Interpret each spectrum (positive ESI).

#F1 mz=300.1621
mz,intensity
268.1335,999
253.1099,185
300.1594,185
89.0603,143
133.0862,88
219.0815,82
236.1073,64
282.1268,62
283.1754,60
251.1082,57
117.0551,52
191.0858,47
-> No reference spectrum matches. No formula scored well. Low-mass fragments fit 117.0551 C5H9O3+, 89.0603 C4H9O2+. tR 2.7 min.

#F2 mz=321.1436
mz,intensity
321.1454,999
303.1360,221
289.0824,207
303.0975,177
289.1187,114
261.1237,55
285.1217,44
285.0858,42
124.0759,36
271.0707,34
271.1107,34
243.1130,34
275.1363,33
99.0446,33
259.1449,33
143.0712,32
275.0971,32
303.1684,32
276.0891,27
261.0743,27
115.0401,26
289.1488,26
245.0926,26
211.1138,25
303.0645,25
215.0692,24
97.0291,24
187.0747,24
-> Composition C16H21N2O5+; not identified further. This scan alone may not settle the call. tR 2.7 min.

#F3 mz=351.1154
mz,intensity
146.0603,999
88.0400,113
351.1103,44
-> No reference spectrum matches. Ranked ion formulas (unconfirmed): C20H16FN2O3+ (80% of fragment height); C11H19N4O9+ (80% of fragment height); C14H20N2NaO7+ (85% of fragment height). If right, neutral C20H15FN2O3, [M+H]+. Assuming C20H16FN2O3+: assigned ions: 146.0603 C9H8NO+, 88.0400 C3H6NO2+. tR 2.8 min.

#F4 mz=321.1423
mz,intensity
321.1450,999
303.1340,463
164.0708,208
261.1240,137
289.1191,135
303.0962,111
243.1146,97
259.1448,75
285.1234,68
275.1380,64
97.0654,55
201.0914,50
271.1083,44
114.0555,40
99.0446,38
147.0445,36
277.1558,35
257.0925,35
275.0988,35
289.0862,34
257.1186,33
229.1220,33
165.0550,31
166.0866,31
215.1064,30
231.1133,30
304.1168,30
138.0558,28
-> Likely metal adduct ion. tR 2.8 min.

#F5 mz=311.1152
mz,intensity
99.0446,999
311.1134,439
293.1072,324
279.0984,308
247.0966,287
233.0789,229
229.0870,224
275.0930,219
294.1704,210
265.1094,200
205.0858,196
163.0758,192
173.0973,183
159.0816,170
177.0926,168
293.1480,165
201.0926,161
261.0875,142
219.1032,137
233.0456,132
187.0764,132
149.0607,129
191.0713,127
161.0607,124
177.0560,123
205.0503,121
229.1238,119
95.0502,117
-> Tentative composition C15H19O7+. This scan alone may not settle the call. tR 2.8 min.
Assigned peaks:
95.0502 C6H7O+
99.0446 C5H7O2+
149.0607 C9H9O2+
159.0816 C11H11O+
161.0607 C10H9O2+
163.0758 C10H11O2+
173.0973 C12H13O+
177.0560 C10H9O3+
177.0926 C11H13O2+
187.0764 C12H11O2+
191.0713 C11H11O3+
201.0926 C13H13O2+
205.0503 C11H9O4+
205.0858 C12H13O3+
219.1032 C13H15O3+ loss of C2H4O4
229.0870 C14H13O3+ loss of CH6O4
233.0456 C12H9O5+ loss of C3H10O2
247.0966 C14H15O4+ loss of CH2O2 + H2O
265.1094 C14H17O5+ loss of CH2O2
275.0930 C15H15O5+ loss of 2 H2O
311.1134 C15H19O7+ precursor

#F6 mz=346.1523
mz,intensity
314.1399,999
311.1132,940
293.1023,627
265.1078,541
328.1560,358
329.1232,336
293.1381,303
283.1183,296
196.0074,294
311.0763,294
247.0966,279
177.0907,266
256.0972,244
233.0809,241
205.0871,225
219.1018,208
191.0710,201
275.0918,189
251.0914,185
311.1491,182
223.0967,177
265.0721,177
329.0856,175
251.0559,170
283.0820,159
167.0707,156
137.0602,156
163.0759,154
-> Composition C15H24NO8+; not identified further. tR 2.9 min.
Assigned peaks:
137.0602 C8H9O2+
163.0759 C10H11O2+
167.0707 C9H11O3+
177.0907 C11H13O2+
205.0871 C12H13O3+
219.1018 C13H15O3+
223.0967 C12H15O4+
233.0809 C13H13O4+
247.0966 C14H15O4+ loss of CH9NO4
251.0559 C12H11O6+ loss of C3H13NO2
251.0914 C13H15O5+ loss of C2H9NO3
256.0972 C15H14NO3+ loss of H10O5
265.0721 C13H13O6+ loss of C2H11NO2
265.1078 C14H17O5+ loss of CH7NO3
275.0918 C15H15O5+ loss of H9NO3
283.0820 C13H15O7+ loss of C2H9NO
283.1183 C14H19O6+ loss of CH5NO2
293.1023 C15H17O6+ loss of 2 H2O + NH3
311.1132 C15H19O7+ loss of H2O + NH3
329.1232 C15H21O8+ loss of NH3

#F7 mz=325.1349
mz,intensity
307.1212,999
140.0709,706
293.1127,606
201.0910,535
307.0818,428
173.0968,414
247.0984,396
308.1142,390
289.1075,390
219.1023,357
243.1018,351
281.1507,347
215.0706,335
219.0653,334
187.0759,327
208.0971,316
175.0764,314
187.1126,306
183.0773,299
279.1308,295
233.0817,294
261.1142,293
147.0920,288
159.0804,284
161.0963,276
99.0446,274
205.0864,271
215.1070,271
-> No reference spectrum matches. No formula scored well. Neutral losses: CH2O2 to 279.1308. Low-mass fragments fit 147.0920 C9H11N2+. tR 2.9 min.

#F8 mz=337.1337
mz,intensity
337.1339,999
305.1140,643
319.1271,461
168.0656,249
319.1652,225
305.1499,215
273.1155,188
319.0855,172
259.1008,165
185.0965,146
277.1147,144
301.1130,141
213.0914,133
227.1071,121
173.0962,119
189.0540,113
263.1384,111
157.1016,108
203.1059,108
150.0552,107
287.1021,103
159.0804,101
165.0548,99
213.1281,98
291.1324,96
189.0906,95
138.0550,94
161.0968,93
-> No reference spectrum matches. No formula scored well. Neutral losses: 2 H2O to 301.1130, C2H4O2 to 277.1147. Low-mass fragments fit 157.1016 C12H13+. tR 2.9 min.

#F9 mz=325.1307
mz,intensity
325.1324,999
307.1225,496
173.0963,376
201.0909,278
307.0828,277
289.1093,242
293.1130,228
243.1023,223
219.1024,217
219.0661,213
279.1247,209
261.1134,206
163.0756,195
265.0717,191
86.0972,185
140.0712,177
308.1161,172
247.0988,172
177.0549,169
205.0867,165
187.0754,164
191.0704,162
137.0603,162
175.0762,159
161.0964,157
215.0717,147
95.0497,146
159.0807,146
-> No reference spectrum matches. No formula scored well. Neutral losses: H2O to 307.1225, 2 H2O to 289.1093, CH2O2 to 279.1247. Low-mass fragments fit 86.0972 C5H12N+. tR 2.9 min.

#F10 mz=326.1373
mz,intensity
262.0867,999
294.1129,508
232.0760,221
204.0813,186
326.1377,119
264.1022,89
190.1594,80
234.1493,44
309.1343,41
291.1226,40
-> Tentative composition C17H21NNaO4+. This ion alone may not settle the call. tR 2.9 min.
Assigned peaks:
190.1594 C13H20N+
204.0813 C15H10N+
234.1493 C14H20NO2+ loss of C3HNaO2
294.1129 C16H17NNaO3+ loss of CH4O
326.1377 C17H21NNaO4+ precursor

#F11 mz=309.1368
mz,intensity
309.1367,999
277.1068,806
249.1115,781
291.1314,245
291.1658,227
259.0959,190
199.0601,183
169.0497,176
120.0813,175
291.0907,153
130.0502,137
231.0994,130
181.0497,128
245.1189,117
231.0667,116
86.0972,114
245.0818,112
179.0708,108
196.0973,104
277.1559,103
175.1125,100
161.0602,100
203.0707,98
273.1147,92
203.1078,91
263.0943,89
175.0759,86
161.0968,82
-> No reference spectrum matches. No formula scored well. Low-mass fragments fit 120.0813 C8H10N+, 86.0972 C5H12N+. tR 2.9 min.

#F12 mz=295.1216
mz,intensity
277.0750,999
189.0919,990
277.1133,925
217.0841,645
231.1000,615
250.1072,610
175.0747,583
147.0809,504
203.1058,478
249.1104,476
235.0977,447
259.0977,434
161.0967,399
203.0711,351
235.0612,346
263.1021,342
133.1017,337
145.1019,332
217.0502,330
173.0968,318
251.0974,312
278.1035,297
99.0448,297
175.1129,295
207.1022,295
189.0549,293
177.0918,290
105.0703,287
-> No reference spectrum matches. No formula scored well. Neutral losses: H2O to 277.1133. Low-mass fragments fit 145.1019 C11H13+, 133.1017 C10H13+, 105.0703 C8H9+, 99.0448 C5H7O2+. tR 3.0 min.

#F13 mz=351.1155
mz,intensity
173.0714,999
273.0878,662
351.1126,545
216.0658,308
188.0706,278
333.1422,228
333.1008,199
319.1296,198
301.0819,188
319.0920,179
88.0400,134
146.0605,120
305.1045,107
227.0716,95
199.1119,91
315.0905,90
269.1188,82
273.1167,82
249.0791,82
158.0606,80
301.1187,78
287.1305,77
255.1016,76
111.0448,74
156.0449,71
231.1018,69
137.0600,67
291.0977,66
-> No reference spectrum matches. No formula scored well. Neutral losses: CH4O to 319.0920. Low-mass fragments fit 88.0400 C3H6NO2+. tR 3.0 min.

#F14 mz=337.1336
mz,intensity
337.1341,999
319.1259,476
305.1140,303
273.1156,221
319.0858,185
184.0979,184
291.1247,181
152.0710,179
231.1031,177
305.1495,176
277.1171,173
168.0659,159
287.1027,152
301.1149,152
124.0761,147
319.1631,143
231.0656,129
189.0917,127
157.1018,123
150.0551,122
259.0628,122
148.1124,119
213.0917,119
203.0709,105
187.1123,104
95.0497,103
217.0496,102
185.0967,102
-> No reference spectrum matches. No formula scored well. Neutral losses: 2 H2O to 301.1149. Low-mass fragments fit 157.1018 C12H13+, 148.1124 C10H14N+. tR 3.0 min.

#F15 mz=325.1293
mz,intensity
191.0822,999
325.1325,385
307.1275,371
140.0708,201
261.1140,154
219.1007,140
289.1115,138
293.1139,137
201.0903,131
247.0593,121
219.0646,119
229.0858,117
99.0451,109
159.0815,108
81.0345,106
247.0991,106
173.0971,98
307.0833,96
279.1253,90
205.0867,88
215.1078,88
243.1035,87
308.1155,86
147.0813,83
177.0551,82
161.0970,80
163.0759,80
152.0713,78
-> Composition C16H21O7+; not identified further. May be an in-source fragment. tR 3.0 min.

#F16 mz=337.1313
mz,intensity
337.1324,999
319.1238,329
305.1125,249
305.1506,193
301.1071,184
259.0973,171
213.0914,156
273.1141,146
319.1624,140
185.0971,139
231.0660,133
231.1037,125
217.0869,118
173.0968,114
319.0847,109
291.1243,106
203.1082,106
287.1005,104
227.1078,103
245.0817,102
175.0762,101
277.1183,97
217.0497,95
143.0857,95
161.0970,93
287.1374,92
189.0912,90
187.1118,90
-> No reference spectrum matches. No formula scored well. Low-mass fragments fit 143.0857 C11H11+. tR 3.0 min.

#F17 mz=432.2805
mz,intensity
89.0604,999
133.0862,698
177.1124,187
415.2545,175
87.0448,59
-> Likely Nonaethylene glycol, OCCOCCOCCOCCOCCOCCOCCOCCOCCO (C18H38O10, [M+NH4]+). tR 3.0 min.
Candidates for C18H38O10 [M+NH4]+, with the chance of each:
Nonaethylene glycol, OCCOCCOCCOCCOCCOCCOCCOCCOCCO: 87%
something else: 13%
Assigned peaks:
87.0448 C4H7O2+
89.0604 C4H9O2+ from *CCOCCO
133.0862 C6H13O3+ from *CCOCCOCCO
177.1124 C8H17O4+ from *CCOCCOCCOCCO
415.2545 C18H39O10+ loss of NH3

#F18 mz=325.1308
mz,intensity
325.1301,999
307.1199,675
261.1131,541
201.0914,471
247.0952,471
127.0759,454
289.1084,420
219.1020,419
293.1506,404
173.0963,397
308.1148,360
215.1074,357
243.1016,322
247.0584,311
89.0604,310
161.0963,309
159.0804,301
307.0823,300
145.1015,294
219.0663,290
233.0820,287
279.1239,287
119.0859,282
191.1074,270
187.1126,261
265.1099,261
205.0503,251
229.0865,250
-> Tentative composition C16H21O7+. May be an in-source fragment. tR 3.0 min.
Assigned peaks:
89.0604 C4H9O2+
119.0859 C9H11+
127.0759 C7H11O2+
145.1015 C11H13+
159.0804 C11H11O+
161.0963 C11H13O+
173.0963 C12H13O+
187.1126 C13H15O+
191.1074 C12H15O2+
201.0914 C13H13O2+
205.0503 C11H9O4+
215.1074 C14H15O2+
219.0663 C12H11O4+
219.1020 C13H15O3+
229.0865 C14H13O3+ loss of C2H8O4
233.0820 C13H13O4+ loss of C3H8O3
243.1016 C15H15O3+ loss of CH6O4
261.1131 C15H17O4+ loss of CH2O2 + H2O
265.1099 C14H17O5+ loss of C2H4O2
279.1239 C15H19O5+ loss of CH2O2
289.1084 C16H17O5+ loss of 2 H2O
307.1199 C16H19O6+ loss of H2O
325.1301 C16H21O7+ precursor

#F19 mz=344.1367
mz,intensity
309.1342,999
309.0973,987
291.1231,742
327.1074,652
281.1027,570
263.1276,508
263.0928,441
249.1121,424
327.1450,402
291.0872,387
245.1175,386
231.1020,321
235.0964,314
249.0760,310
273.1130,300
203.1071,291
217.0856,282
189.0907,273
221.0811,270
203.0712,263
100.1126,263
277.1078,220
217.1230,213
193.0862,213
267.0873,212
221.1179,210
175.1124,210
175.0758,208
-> Composition C15H22NO8+; not identified further. tR 3.1 min.
Assigned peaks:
175.0758 C11H11O2+
175.1124 C12H15O+
189.0907 C12H13O2+
193.0862 C11H13O3+
203.0712 C12H11O3+
203.1071 C13H15O2+
217.0856 C13H13O3+
217.1230 C14H17O2+
221.0811 C12H13O4+
221.1179 C13H17O3+
231.1020 C14H15O3+
235.0964 C13H15O4+
249.0760 C13H13O5+ loss of C2H9NO3
249.1121 C14H17O4+ loss of CH5NO4
263.0928 C14H15O5+ loss of CH7NO3
267.0873 C13H15O6+ loss of C2H7NO2
281.1027 C14H17O6+ loss of CH5NO2
291.0872 C15H15O6+ loss of 2 H2O + NH3
309.0973 C15H17O7+ loss of H2O + NH3
327.1074 C15H19O8+ loss of NH3

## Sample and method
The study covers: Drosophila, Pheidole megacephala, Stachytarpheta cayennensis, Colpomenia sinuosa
MS platform: Q Exactive
Latitude and longitude as deposited: 21.63 N, 158.05 W
Method: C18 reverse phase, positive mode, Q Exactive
Extract: methanol (100%)
Material: seawater dissolved organic matter
Dataset: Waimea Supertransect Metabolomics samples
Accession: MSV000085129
